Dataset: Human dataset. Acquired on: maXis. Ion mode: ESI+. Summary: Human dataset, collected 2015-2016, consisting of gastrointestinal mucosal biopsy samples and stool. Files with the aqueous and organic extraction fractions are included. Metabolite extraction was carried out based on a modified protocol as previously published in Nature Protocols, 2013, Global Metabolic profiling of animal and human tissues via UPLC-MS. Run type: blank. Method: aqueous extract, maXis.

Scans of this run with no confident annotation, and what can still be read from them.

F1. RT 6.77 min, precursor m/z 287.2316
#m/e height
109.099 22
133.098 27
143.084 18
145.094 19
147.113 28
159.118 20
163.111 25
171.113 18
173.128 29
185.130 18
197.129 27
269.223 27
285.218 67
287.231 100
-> Neutral losses: H2O to 269.223. Formula candidates: C15H31N2O3+ 0.45.

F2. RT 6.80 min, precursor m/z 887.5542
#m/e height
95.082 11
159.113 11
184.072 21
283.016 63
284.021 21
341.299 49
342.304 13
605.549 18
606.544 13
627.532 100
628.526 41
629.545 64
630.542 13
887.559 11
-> No confident match or formula.

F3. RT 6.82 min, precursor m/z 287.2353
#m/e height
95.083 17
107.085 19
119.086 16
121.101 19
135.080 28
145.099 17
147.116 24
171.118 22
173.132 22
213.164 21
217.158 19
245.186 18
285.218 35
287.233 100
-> Formula candidates: C20H31O+ 0.63. Assuming C20H31O+: fragment formulas: 217.158 C15H21O+, 213.164 C16H21+, 173.132 C13H17+, 147.116 C11H15+, 145.099 C11H13+, 135.080 C9H11O+, 121.101 C9H13+, 119.086 C9H11+, 107.085 C8H11+.

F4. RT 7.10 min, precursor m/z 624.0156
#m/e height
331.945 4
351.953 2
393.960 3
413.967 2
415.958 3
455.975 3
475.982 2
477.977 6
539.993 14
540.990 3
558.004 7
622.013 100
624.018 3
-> Reads as inorganic or metal-containing ion.

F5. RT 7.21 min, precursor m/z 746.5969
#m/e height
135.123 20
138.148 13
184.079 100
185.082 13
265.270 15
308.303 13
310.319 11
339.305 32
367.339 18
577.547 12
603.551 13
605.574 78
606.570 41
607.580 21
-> Neutral losses: C2H8NO4P to 605.574.

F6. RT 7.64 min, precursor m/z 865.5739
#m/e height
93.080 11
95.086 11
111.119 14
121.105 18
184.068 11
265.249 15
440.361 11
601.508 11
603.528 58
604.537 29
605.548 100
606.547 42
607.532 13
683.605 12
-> Tentatively the lipid PI 36:1 (C45H85O13P, [M+H]+).
Peaks:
- 605.548 C39H73O4+
- 95.086 C7H11+

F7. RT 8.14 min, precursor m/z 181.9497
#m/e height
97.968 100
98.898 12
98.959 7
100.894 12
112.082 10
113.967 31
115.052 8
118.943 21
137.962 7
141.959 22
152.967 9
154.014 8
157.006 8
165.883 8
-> Reads as inorganic or metal-containing ion. This scan alone may not settle the call.

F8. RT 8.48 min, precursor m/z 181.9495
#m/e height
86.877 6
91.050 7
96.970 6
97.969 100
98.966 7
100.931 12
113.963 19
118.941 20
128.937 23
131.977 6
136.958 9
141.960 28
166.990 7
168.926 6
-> Reads as inorganic or metal-containing ion.

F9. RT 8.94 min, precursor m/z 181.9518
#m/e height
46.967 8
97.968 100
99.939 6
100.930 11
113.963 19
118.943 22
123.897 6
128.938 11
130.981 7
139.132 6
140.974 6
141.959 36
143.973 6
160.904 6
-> Reads as inorganic or metal-containing ion.

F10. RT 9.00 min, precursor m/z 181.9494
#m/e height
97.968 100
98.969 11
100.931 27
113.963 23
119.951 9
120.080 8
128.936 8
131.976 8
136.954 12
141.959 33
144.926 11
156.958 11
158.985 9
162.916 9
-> Reads as inorganic or metal-containing ion.

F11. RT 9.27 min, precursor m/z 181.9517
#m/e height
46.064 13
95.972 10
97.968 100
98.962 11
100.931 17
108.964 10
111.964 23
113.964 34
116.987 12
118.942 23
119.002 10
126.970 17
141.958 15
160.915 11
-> Reads as inorganic or metal-containing ion. This scan alone may not settle the call.

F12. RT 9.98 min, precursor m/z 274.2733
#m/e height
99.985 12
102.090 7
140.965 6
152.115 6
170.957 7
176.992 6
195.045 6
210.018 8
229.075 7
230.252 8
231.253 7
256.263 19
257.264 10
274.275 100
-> Ion formula probably C16H36NO2+.

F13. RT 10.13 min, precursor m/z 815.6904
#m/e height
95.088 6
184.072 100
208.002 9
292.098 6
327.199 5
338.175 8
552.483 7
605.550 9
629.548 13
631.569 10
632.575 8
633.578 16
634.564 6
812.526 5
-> Tentatively the lipid SM 42:1;O2 (C47H95N2O6P, [M+H]+). This scan alone may not settle the call.
Peaks:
- 632.575 C37H79NO4P+
- 184.072 C5H15NO4P+

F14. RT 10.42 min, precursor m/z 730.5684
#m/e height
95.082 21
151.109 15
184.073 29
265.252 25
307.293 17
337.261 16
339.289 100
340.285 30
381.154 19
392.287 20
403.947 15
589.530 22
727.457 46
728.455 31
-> Ion formula probably C41H81NO7P+. This scan alone may not settle the call.

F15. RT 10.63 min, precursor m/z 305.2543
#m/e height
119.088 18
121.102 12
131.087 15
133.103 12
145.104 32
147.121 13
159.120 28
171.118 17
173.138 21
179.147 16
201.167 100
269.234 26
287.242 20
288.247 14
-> Neutral losses: 2 H2O to 269.234. By mass alone: 173.138 C7H17N4O+.

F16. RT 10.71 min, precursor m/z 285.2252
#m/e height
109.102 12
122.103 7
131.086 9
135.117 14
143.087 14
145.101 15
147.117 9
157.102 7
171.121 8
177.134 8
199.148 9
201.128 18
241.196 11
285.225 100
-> By mass alone: 109.102 C8H13+.

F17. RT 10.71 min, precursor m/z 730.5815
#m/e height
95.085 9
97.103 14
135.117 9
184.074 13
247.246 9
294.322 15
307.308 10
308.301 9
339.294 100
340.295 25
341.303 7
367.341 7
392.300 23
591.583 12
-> By mass alone: 135.117 C10H15+, 95.085 C7H11+.

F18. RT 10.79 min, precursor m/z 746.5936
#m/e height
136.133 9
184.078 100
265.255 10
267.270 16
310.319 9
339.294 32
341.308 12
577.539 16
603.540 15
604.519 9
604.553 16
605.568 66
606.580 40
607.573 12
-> No confident match or formula.

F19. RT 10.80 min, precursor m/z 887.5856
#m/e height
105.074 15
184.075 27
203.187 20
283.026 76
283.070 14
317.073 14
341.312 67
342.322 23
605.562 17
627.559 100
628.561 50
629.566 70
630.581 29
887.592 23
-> No confident match or formula.

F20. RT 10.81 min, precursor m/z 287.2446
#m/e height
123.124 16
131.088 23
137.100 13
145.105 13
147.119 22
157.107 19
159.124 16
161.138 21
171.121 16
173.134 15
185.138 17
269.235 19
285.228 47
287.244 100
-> Neutral losses: H2O to 269.235. By mass alone: 161.138 C6H17N4O+.

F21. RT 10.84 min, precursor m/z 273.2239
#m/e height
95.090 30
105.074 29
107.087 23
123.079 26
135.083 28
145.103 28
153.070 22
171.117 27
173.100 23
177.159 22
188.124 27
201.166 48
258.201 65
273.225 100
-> By mass alone: 107.087 C8H11+.

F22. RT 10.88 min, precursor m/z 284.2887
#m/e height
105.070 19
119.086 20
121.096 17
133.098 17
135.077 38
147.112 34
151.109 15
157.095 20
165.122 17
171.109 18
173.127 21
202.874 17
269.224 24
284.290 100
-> No annotation.

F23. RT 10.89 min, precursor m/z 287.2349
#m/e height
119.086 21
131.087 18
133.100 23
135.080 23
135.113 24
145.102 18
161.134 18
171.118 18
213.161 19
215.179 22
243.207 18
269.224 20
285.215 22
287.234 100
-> The ion is C20H31O+.

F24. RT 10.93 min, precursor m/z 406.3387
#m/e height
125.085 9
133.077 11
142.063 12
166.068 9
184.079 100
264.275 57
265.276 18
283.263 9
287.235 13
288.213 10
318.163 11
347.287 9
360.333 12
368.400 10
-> Neutral losses: CH2O2 to 360.333.

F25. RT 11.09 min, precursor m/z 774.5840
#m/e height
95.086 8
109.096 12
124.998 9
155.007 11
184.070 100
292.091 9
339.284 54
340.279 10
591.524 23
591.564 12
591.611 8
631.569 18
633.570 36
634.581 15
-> By mass alone: 95.086 C7H11+.

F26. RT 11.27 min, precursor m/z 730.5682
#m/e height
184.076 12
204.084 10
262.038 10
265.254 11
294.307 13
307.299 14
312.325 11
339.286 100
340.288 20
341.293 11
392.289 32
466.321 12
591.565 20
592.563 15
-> Ion formula probably C41H81NO7P+.
Peaks:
- 592.563 C38H74NO3+
- 392.289 C20H43NO4P+
- 339.286 C21H39O3+
- 312.325 C20H42NO+
- 307.299 C21H39O+
- 265.254 C18H33O+
- 184.076 C12H10NO+

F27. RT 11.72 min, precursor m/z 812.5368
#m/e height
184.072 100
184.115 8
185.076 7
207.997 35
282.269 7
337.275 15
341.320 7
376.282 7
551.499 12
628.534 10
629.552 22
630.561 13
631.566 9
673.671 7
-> Tentatively the lipid PS 38:4 (C44H78NO10P, [M+H]+).
Peaks:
- 631.566 C41H75O4+
- 629.552 C41H73O4+
- 551.499 C35H67O4+
- 376.282 C23H38NO3+
- 341.320 C25H41+
- 184.072 C5H15NO4P+

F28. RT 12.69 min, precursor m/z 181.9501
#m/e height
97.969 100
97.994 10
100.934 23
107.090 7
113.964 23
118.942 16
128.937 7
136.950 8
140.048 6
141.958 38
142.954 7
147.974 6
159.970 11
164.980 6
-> Reads as inorganic or metal-containing ion.

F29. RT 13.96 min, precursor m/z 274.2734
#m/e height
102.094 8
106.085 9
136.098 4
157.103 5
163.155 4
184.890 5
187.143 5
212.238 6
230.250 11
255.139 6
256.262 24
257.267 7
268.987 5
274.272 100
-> The ion is C16H36NO2+.
